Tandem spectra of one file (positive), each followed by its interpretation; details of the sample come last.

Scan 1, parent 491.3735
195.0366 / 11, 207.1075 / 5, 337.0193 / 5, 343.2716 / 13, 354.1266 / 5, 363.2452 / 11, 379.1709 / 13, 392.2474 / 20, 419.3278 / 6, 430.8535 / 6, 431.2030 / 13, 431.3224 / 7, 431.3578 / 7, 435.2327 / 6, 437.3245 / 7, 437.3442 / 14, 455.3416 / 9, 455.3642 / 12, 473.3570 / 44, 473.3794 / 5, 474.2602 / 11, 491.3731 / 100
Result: Best ion formula, uncertain: C30H51O5+. A better scan would help confirm this. It comes off at 52 s.

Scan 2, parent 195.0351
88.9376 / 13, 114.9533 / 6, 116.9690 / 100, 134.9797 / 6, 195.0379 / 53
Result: Likely inorganic or metal-containing ion. It comes off at 54 s.

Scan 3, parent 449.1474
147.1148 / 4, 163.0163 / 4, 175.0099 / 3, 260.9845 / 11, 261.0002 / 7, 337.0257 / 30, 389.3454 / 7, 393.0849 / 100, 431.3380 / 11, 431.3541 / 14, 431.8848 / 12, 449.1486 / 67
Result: Neutral losses: C4H8 to 393.0849. Tentative formulas, best first: C20H25N4O6S+ (score 0.11, explains 54%). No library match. It comes off at 55 s.

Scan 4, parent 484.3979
163.1470 / 7, 251.1737 / 5, 279.2256 / 8, 289.2109 / 4, 295.2429 / 5, 301.2534 / 5, 305.2792 / 5, 317.2482 / 9, 319.2657 / 4, 333.2328 / 7, 337.2351 / 4, 371.3266 / 5, 389.3349 / 20, 395.3426 / 7, 403.3550 / 62 <C27H47O2+>, 405.3733 / 6 <C27H49O2+>, 413.3406 / 51 <C28H45O2+>, 421.3675 / 16 <C27H49O3+>, 431.3495 / 100 <C28H47O3+>, 449.3615 / 67 <C28H49O4+>, 467.3723 / 98 <C28H51O5+>, 484.3954 / 8 <C28H54NO5+ (precursor)>
Result: Best ion formula, uncertain: C28H54NO5+. It comes off at 65 s.

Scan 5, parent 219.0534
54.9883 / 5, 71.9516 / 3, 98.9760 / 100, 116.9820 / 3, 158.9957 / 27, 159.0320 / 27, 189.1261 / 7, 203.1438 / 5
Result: Likely metal adduct ion. It comes off at 67 s.

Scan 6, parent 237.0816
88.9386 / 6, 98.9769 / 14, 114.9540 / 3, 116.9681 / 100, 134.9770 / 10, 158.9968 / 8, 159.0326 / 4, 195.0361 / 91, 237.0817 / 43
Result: Probably not a sample metabolite as such: calcium adduct ion, CaC8H21O3S+. It comes off at 62 s.

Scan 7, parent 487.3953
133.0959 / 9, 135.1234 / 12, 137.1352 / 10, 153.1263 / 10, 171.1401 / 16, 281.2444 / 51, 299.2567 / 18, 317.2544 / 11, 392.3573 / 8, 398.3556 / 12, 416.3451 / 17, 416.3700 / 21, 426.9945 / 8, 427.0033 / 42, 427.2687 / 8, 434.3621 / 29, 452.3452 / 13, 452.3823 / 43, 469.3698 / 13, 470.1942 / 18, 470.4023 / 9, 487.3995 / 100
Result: Best ion formula, uncertain: C28H55O6+. A better scan would help confirm this. It comes off at 63 s.

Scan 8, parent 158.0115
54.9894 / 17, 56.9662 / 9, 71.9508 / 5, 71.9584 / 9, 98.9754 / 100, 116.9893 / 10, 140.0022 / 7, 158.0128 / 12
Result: Likely inorganic or metal-containing ion. It comes off at 62 s.

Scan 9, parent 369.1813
83.0505 / 13 <C5H7O+>, 175.0137 / 7, 213.1929 / 4, 227.0441 / 3, 249.1105 / 3, 257.0558 / 16 <C13H9N2O4+>, 313.1203 / 100 <C17H17N2O4+>, 369.1804 / 72 <C21H25N2O4+ (precursor)>
Result: Best ion formula, uncertain: C21H25N2O4+. It comes off at 51 s.

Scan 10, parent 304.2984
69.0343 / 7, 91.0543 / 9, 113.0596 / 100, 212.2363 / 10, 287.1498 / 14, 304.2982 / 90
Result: Small ions: 91.0543 C7H7+, 69.0343 C4H5O+. No confident formula. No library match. It comes off at 70 s.

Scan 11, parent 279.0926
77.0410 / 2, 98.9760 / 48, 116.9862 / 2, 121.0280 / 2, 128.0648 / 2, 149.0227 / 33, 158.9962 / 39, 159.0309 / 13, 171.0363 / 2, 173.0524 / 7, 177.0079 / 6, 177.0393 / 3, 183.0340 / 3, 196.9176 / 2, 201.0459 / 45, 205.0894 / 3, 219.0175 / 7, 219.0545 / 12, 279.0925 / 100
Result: Ion formula C18H16OP+; adduct and structure open. It comes off at 59 s.

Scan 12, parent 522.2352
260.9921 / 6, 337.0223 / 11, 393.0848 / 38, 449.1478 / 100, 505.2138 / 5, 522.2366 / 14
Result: Tentative formulas, best first: C23H40NO10S+ (score 0.25, explains 95%). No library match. It comes off at 53 s.

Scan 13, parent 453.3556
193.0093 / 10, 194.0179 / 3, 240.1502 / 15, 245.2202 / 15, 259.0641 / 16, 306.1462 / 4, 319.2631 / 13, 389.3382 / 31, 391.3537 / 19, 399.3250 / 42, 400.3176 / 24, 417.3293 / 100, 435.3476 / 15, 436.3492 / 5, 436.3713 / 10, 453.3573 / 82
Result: Best ion formula, uncertain: C27H49O5+. It comes off at 68 s.

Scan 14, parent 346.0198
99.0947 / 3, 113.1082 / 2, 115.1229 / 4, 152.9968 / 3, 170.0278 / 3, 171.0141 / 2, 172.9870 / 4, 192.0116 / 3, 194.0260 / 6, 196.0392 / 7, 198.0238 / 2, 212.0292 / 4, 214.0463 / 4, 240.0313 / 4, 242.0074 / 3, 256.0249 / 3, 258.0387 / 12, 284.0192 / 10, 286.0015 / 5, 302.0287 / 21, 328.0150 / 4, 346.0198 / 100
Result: Likely metal adduct ion. It comes off at 54 s.

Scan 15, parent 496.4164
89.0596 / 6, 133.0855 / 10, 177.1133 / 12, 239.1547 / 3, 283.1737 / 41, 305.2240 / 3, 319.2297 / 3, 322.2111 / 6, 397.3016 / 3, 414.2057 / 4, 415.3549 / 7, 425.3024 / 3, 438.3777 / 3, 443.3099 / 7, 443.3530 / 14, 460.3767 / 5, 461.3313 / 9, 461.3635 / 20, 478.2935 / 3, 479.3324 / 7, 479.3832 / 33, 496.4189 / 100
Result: Best ion formula, uncertain: C26H58NO7+. The call may need more than this one scan. It comes off at 58 s.

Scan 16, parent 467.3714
95.0878 / 9, 100.0753 / 12, 201.1667 / 7, 203.1433 / 7 <C14H19O+>, 265.2169 / 6 <C17H29O2+>, 272.2576 / 32, 273.2616 / 73, 279.2315 / 6 <C18H31O2+>, 279.2592 / 6, 291.2322 / 6 <C19H31O2+>, 293.2094 / 8 <C18H29O3+>, 305.2447 / 8, 337.2291 / 7, 385.3300 / 21 <C23H45O4+>, 389.3570 / 7, 395.3428 / 10, 403.3615 / 40, 413.3383 / 44, 421.3686 / 15 <C27H49O3+>, 431.3542 / 100 <C28H47O3+>, 449.3626 / 70 <C28H49O4+>, 467.3644 / 13
Result: Best ion formula, uncertain: C28H51O5+. A better scan would help confirm this. It comes off at 65 s.

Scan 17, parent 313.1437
65.0409 / 4, 91.0557 / 86 <C7H7+>, 149.0232 / 100 <C8H5O3+>, 205.0843 / 26, 313.1410 / 16 <C19H21O4+ (precursor)>
Result: Likely Benzyl butyl phthalate, CCCCOC(=O)c1ccccc1C(=O)OCc1ccccc1 or a close isomer (C19H20O4, [M+H]+). It comes off at 67 s.
Structure candidates for C19H20O4 [M+H]+, most likely first: Benzyl butyl phthalate, CCCCOC(=O)c1ccccc1C(=O)OCc1ccccc1: 45%; none of these: 55%

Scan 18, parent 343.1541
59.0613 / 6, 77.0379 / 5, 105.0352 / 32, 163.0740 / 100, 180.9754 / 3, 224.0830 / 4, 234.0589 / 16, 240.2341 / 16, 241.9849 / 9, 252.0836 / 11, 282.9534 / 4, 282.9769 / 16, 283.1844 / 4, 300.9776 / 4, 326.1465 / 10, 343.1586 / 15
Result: Ion formula C20H23O5+; adduct and structure open. A better scan would help confirm this. It comes off at 60 s.

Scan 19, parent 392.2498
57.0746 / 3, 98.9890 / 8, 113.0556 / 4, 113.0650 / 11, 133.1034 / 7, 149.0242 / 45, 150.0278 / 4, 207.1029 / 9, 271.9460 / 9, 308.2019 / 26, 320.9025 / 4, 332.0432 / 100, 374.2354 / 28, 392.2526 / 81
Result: Ion formula C21H34N3O4+; adduct and structure open. A better scan would help confirm this. It comes off at 54 s.

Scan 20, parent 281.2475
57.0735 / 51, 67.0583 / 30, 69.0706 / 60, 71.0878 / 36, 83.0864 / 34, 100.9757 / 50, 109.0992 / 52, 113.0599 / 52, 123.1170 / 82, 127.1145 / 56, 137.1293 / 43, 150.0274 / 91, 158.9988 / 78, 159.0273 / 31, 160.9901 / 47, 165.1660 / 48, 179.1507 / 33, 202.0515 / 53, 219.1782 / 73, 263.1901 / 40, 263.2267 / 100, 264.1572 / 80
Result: Small ions: 123.1170 C9H15+, 83.0864 C6H11+, 69.0706 C5H9+. No confident formula. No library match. It comes off at 64 s.

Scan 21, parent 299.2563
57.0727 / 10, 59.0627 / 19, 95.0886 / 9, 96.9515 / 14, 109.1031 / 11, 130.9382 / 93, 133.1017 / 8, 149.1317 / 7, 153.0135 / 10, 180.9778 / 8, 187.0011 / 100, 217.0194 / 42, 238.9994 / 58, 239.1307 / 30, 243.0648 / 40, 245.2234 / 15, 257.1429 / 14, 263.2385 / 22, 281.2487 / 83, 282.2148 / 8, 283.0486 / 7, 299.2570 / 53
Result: Best ion formula, uncertain: C18H35O3+. Some main peaks are unassigned, so the spectrum may be mixed. It comes off at 57 s.

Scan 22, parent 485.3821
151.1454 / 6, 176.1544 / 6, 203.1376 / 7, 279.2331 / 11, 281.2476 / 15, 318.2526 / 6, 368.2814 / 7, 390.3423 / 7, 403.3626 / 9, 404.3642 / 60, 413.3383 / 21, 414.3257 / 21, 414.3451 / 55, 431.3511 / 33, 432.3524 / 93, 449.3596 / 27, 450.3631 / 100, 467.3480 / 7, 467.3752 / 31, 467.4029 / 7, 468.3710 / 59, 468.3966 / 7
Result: Neutral losses: H2O to 467.3752, 3 H2O to 431.3511. No confident formula. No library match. It comes off at 56 s.

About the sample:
Organism or sample type: Homo sapiens
Method: positive mode QTOF
Clinical group: bipolar disorder (type I)
Material: fasted plasma
Title: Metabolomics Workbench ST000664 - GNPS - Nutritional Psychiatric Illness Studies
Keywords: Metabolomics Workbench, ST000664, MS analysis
